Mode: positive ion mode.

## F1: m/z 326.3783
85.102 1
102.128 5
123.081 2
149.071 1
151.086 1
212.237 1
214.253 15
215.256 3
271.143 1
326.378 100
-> Assigned ions: 214.253 C14H32N+, 102.128 C6H16N+. Tentative composition C22H48N+. It comes off at 6.4 min.

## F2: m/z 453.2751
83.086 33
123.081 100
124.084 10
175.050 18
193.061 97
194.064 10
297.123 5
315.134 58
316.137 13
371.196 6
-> Peaks explained: 315.134 C17H19N2O4+, 193.061 C9H9N2O3+, 123.081 C8H11O+, 83.086 C6H11+. Tentative composition C27H37N2O4+. It comes off at 6.4 min.

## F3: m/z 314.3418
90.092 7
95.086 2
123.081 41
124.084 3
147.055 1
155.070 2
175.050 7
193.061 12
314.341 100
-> Composition C20H44NO+; not identified further. It comes off at 6.4 min.

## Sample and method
Source: Homo sapiens
Acquired on: Q Exactive
Study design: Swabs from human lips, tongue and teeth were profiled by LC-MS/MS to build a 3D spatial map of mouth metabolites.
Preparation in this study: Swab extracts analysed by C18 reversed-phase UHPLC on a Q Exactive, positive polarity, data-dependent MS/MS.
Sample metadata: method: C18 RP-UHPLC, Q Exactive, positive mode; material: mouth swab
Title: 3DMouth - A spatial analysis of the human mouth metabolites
